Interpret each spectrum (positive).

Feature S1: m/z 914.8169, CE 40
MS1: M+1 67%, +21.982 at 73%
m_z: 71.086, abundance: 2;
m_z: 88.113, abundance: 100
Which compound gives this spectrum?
Tentative composition C58H108NO6+. Elutes at 15.5 min.

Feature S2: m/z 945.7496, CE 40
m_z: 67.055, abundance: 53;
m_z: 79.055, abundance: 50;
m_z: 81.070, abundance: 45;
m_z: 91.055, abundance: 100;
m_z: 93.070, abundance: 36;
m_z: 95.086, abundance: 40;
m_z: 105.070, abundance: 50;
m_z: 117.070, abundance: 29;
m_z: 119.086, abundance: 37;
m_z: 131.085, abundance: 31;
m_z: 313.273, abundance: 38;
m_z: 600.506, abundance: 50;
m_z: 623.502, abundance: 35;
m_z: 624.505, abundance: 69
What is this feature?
By mass alone: 131.085 C10H11+, 119.086 C9H11+, 117.070 C9H9+, 105.070 C8H9+, 95.086 C7H11+, 93.070 C7H9+, 91.055 C7H7+, 81.070 C6H9+, 79.055 C6H7+, 67.055 C5H7+. Commonly read as 91.055 (benzyl or tropylium), though other structures fit. No formula scored well. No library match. The spectrum may be mixed. Elutes at 15.5 min.

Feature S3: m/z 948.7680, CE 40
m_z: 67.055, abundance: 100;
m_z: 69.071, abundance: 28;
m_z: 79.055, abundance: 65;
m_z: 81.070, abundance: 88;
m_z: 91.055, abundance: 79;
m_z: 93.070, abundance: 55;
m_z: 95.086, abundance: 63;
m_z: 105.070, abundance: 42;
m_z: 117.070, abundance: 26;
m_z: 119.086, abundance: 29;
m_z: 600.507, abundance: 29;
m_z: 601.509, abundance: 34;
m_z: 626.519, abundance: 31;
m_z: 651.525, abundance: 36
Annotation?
By mass alone: 119.086 C9H11+, 117.070 C9H9+, 105.070 C8H9+, 95.086 C7H11+, 93.070 C7H9+, 91.055 C7H7+, 81.070 C6H9+, 79.055 C6H7+, 69.071 C5H9+, 67.055 C5H7+. Commonly read as 91.055 (benzyl or tropylium), though other structures fit. No formula scored well. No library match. The spectrum may be mixed. Elutes at 15.5 min.

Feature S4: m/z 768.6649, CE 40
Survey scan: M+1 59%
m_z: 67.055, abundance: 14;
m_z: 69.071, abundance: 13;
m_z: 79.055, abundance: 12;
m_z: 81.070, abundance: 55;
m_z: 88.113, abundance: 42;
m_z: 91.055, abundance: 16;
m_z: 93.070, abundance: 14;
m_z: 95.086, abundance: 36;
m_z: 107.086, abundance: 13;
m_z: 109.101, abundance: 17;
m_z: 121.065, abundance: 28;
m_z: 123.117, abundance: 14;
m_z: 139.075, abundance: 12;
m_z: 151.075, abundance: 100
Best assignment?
Tentative composition C53H86NO2+. This scan alone may not settle the call. Elutes at 15.5 min.
Fragment ions: 151.075: C9H11O2+; 139.075: C8H11O2+; 123.117: C9H15+; 121.065: C8H9O+; 109.101: C8H13+; 107.086: C8H11+; 95.086: C7H11+; 93.070: C7H9+; 91.055: C7H7+; 81.070: C6H9+; 79.055: C6H7+; 69.071: C5H9+; 67.055: C5H7+

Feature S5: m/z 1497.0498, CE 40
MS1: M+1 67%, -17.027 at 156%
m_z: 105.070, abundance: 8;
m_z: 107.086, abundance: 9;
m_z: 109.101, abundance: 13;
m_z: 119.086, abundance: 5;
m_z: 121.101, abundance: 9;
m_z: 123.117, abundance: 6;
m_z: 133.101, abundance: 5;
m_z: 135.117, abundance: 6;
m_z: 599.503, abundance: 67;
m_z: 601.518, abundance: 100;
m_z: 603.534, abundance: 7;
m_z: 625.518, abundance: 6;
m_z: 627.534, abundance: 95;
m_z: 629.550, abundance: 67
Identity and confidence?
Ion formula C83H152NO17P2+; adduct and structure open. Much of the strong signal is not assigned to this ion. Elutes at 15.5 min.

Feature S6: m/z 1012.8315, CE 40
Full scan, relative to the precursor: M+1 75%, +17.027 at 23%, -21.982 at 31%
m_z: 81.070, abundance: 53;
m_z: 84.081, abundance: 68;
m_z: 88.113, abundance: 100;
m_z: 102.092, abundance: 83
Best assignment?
Tentative composition C66H110NO6+. This scan alone may not settle the call. Elutes at 15.5 min.
Fragment ions: 81.070: C6H9+

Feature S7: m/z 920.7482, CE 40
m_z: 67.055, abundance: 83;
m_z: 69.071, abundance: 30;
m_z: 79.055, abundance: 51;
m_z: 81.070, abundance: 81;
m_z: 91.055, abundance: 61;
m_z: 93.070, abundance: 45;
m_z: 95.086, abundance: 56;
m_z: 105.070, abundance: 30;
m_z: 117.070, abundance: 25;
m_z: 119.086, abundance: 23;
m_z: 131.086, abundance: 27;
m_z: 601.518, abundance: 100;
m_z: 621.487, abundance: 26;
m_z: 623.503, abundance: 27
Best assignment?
By mass alone: 131.086 C10H11+, 119.086 C9H11+, 117.070 C9H9+, 105.070 C8H9+, 95.086 C7H11+, 93.070 C7H9+, 91.055 C7H7+, 81.070 C6H9+, 79.055 C6H7+, 69.071 C5H9+, 67.055 C5H7+. Commonly read as 91.055 (benzyl or tropylium), though other structures fit. No formula scored well. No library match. The spectrum may be mixed. Elutes at 15.5 min.

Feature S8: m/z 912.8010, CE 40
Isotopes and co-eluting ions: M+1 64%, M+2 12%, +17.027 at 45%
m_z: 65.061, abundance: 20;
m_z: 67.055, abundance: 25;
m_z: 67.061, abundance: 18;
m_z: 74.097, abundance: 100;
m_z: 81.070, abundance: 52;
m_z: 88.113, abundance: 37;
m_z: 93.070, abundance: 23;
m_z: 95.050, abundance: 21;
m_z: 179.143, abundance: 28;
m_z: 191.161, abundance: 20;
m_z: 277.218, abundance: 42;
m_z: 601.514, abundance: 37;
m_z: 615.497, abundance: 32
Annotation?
Tentative composition C58H106NO6+. Class: Glycerolipids. Elutes at 15.5 min.
Fragment ions: 615.497: C39H67O5+; 277.218: C18H29O2+; 179.143: C12H19O+; 95.050: C6H7O+; 93.070: C7H9+; 81.070: C6H9+; 67.055: C5H7+

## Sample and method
Sample origin: Mus musculus
Instrument: Thermo Q Exactive Plus Orbitrap
Treatment: transverse aortic constriction
Genotype: Fgf21 floxed control (wild type)
Time: 3 days post-surgery
Material: heart
Method: positive ion mode, reversed phase C18
Sample metadata: surgery: TAC
Dataset: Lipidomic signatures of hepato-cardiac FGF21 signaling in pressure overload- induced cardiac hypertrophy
